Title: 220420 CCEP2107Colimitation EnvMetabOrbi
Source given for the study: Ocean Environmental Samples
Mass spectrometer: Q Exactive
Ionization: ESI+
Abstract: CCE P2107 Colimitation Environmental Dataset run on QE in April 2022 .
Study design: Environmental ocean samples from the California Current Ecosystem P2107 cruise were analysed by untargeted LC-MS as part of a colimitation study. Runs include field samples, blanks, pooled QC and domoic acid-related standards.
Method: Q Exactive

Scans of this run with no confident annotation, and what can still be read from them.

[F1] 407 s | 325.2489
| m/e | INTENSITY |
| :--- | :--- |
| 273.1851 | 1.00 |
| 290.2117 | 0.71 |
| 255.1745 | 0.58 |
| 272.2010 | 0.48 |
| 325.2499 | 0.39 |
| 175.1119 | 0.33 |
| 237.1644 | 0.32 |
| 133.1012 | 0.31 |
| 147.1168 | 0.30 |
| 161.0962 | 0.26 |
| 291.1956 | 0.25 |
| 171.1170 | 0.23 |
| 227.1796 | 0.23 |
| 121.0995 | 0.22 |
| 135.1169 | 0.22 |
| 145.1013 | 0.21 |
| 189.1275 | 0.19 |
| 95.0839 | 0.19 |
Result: Ion formula probably C18H33N2O3+. The call may need more than this one scan.
Peaks:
- 325.2499 C18H33N2O3+ (precursor)
- 290.2117 C18H28NO2+
- 272.2010 C18H26NO+
- 227.1796 C17H23+
- 175.1119 C12H15O+
- 171.1170 C13H15+
- 161.0962 C11H13O+
- 147.1168 C11H15+
- 135.1169 C10H15+
- 133.1012 C10H13+

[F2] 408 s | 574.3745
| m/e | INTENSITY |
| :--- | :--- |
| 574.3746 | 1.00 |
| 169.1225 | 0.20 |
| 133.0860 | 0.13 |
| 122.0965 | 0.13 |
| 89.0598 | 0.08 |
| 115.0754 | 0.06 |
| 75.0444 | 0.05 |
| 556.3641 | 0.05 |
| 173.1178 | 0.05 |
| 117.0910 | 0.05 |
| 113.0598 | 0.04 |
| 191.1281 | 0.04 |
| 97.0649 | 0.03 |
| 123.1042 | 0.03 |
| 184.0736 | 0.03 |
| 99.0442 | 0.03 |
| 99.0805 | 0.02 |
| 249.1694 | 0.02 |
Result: Ion formula probably C33H52NO7+. This scan alone may not settle the call.
Peaks:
- 574.3746 C33H52NO7+ (precursor)
- 556.3641 C33H50NO6+
- 249.1694 C12H25O5+
- 191.1281 C9H19O4+
- 184.0736 C9H12O4+•
- 173.1178 C9H17O3+
- 169.1225 C10H17O2+
- 122.0965 C8H12N+
- 117.0910 C6H13O2+
- 115.0754 C6H11O2+
- 113.0598 C6H9O2+
- 99.0805 C6H11O+
- 99.0442 C5H7O2+
- 97.0649 C6H9O+
- 75.0444 C3H7O2+

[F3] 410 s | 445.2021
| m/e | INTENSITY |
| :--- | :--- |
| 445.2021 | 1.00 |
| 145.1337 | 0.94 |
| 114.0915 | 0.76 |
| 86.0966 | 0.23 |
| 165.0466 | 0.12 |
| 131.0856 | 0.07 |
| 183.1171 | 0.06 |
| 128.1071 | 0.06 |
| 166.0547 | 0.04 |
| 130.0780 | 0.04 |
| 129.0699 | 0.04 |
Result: By mass alone: 145.1337 C7H17N2O+, 131.0856 C10H11+, 128.1071 C7H14NO+, 114.0915 C6H12NO+, 86.0966 C5H12N+. Often a marker: 86.0966 (leucine or isoleucine immonium); isomers are possible. Formula candidates: C22H35Cl2N2O3+, score 0.11. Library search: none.

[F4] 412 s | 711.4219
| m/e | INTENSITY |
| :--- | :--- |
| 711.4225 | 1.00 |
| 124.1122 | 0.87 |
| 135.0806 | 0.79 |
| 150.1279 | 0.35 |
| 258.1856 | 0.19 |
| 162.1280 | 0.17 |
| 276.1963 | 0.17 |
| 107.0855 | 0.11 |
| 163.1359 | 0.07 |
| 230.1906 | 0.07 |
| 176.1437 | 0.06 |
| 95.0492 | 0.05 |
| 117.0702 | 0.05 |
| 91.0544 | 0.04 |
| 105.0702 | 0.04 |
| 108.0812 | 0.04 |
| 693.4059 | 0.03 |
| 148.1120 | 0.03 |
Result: By mass alone: 162.1280 C11H16N+, 150.1279 C10H16N+, 135.0806 C9H11O+, 124.1122 C8H14N+, 117.0702 C9H9+, 107.0855 C8H11+, 95.0492 C6H7O+. Formula candidates: C40H59N2O9+, score 0.28. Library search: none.

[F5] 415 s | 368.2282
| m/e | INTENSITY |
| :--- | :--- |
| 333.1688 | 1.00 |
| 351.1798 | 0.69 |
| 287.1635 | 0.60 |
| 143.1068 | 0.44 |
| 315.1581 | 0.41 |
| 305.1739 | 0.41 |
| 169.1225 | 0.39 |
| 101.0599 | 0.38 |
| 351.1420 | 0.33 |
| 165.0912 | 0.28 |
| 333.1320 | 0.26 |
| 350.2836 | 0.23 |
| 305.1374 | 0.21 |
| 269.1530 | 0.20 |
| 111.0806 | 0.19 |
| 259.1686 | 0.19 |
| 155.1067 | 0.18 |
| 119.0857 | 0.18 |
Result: Ion formula probably C16H34NO8+. This scan alone may not settle the call. Some main peaks are unassigned, so the spectrum may be mixed.

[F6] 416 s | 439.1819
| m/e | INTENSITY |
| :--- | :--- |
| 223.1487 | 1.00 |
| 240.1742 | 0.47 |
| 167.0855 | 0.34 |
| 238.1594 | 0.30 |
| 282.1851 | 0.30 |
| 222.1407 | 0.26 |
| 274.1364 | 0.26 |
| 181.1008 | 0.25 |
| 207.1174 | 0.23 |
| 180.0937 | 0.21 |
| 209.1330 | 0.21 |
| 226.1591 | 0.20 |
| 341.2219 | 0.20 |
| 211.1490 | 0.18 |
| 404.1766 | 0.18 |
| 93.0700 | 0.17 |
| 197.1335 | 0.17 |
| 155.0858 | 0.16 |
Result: Likely calcium adduct ion: CaC13H34N3O9Na+.

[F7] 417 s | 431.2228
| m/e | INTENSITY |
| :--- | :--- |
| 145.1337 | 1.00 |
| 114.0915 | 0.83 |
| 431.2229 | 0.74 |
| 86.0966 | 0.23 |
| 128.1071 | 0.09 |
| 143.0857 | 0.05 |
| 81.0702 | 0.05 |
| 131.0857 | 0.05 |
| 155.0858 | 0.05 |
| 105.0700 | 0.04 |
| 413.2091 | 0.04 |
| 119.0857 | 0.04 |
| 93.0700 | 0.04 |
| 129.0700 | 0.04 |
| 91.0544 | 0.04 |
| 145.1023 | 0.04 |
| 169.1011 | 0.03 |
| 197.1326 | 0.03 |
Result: By mass alone: 145.1337 C7H17N2O+, 143.0857 C11H11+, 131.0857 C10H11+, 128.1071 C7H14NO+, 114.0915 C6H12NO+, 86.0966 C5H12N+, 81.0702 C6H9+. Often a marker: 86.0966 (leucine or isoleucine immonium); isomers are possible. Formula candidates: C21H31N6O2S+, score 0.15. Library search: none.

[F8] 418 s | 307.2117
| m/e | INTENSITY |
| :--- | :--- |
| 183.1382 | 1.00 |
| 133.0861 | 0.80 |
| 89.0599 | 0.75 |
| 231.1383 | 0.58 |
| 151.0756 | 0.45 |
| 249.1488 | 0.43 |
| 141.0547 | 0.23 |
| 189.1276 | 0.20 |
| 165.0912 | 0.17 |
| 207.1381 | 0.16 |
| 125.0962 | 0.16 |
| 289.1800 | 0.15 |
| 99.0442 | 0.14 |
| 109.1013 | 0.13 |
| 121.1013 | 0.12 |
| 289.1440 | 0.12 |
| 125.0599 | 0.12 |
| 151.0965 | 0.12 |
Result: Ion C15H31O6+, likely [M+H]+ of C15H30O6; structure open.
Peaks:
- 207.1381 C13H19O2+
- 189.1276 C13H17O+
- 165.0912 C10H13O2+
- 151.0965 C6H15O4+
- 151.0756 C9H11O2+
- 141.0547 C7H9O3+
- 133.0861 C6H13O3+
- 125.0962 C8H13O+
- 125.0599 C7H9O2+
- 121.1013 C9H13+
- 109.1013 C8H13+
- 99.0442 C5H7O2+
- 89.0599 C4H9O2+

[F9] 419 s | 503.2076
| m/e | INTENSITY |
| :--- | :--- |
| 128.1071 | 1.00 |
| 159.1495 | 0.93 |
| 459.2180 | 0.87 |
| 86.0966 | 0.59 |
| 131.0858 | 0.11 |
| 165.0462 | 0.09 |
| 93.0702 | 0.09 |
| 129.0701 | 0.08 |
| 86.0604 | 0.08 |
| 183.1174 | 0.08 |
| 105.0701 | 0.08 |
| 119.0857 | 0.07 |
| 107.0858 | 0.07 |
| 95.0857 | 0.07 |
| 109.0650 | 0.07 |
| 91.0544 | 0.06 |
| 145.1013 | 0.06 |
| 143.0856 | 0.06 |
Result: Losses from the precursor: CO2 to 459.2180. By mass alone: 159.1495 C8H19N2O+, 143.0856 C11H11+, 131.0858 C10H11+, 129.0701 C10H9+, 128.1071 C7H14NO+, 119.0857 C9H11+, 109.0650 C7H9O+, 107.0858 C8H11+, 105.0701 C8H9+, 95.0857 C7H11+, 93.0702 C7H9+, 91.0544 C7H7+, 86.0966 C5H12N+, 86.0604 C4H8NO+. Often a marker: 86.0966 (leucine or isoleucine immonium); isomers are possible. Formula: undetermined. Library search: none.

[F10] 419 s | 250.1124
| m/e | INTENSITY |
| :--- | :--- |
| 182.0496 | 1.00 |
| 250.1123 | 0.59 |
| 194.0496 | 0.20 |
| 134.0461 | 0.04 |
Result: [M+H]+ of C11H15N5S; best candidate, uncertain: N-(3-methylbut-2-enyl)-2-methylsulfanyl-7H-purin-6-amine, CSc1nc(NCC=C(C)C)c2[nH]cnc2n1.
Ranked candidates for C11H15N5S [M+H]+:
- 61% N-(3-methylbut-2-enyl)-2-methylsulfanyl-7H-purin-6-amine, CSc1nc(NCC=C(C)C)c2[nH]cnc2n1
- 39% something else
Peaks:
- 250.1123 C11H16N5S+ (precursor)
- 194.0496 C7H8N5S+
- 182.0496 C6H8N5S+
- 134.0461 C5H4N5+

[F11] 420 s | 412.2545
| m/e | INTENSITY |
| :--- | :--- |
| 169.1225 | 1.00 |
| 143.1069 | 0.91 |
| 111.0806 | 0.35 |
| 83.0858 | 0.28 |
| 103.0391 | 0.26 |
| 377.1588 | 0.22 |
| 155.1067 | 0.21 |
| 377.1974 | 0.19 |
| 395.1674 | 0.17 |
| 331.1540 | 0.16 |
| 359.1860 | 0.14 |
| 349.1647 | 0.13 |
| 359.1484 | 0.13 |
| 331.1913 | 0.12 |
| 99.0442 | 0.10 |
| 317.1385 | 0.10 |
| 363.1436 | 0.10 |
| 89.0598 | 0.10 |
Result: Ion C18H38NO9+, likely [M+NH4]+ of C18H34O9; structure open. Class: Carboxylic acids and derivatives.
Peaks:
- 169.1225 C10H17O2+
- 155.1067 C9H15O2+
- 143.1069 C8H15O2+
- 111.0806 C7H11O+
- 103.0391 C4H7O3+
- 99.0442 C5H7O2+
- 89.0598 C4H9O2+
- 83.0858 C6H11+

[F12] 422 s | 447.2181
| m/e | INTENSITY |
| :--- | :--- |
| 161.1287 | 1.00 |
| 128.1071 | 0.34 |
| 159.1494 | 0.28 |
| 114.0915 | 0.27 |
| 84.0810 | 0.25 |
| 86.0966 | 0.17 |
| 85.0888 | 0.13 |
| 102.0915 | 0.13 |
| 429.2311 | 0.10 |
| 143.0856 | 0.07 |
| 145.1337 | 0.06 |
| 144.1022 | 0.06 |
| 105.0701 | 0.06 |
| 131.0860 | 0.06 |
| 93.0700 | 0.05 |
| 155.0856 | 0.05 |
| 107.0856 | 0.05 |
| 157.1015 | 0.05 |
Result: By mass alone: 161.1287 C7H17N2O2+, 159.1494 C8H19N2O+, 155.0856 C12H11+, 145.1337 C7H17N2O+, 144.1022 C7H14NO2+, 143.0856 C11H11+, 131.0860 C10H11+, 128.1071 C7H14NO+, 114.0915 C6H12NO+, 105.0701 C8H9+, 102.0915 C5H12NO+, 93.0700 C7H9+, 86.0966 C5H12N+, 84.0810 C5H10N+. Often a marker: 86.0966 (leucine or isoleucine immonium), 84.0810 (lysine or pipecolate immonium); isomers are possible. Formula: undetermined. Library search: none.

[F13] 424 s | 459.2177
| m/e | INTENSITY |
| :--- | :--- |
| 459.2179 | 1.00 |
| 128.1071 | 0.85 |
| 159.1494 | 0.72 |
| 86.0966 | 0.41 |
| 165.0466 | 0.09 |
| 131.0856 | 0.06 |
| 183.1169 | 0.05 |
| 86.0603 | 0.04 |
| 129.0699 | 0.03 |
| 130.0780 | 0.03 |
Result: By mass alone: 159.1494 C8H19N2O+, 131.0856 C10H11+, 128.1071 C7H14NO+, 86.0966 C5H12N+. Often a marker: 86.0966 (leucine or isoleucine immonium); isomers are possible. Formula candidates: C30H27N4O+, score 0.09. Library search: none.

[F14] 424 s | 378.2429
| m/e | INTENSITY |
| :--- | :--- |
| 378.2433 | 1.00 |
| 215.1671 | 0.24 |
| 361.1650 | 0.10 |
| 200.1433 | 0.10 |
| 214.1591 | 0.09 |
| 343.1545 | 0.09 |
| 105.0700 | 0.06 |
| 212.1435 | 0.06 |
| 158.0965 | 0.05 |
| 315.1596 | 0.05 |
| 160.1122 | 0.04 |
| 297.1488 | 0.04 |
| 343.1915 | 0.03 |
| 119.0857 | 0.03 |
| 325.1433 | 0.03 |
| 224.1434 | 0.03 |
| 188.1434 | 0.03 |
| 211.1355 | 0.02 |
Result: Ion formula probably C25H32NO2+.
Peaks:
- 378.2433 C25H32NO2+ (precursor)
- 224.1434 C16H18N+
- 215.1671 C15H21N+•
- 214.1591 C15H20N+
- 212.1435 C15H18N+
- 200.1433 C14H18N+
- 188.1434 C13H18N+
- 160.1122 C11H14N+
- 158.0965 C11H12N+
- 119.0857 C9H11+
- 105.0700 C8H9+

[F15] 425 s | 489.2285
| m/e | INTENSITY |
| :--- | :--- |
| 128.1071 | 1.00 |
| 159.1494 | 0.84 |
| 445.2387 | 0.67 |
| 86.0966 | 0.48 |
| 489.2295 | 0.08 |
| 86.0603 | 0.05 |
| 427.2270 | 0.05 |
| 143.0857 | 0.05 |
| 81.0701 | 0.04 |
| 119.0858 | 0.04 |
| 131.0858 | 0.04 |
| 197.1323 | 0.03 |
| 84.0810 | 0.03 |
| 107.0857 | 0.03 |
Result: Losses from the precursor: CO2 to 445.2387. By mass alone: 159.1494 C8H19N2O+, 128.1071 C7H14NO+, 86.0966 C5H12N+, 86.0603 C4H8NO+. Often a marker: 86.0966 (leucine or isoleucine immonium); isomers are possible. Formula candidates: C31H29N4O2+, score 0.22. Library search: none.
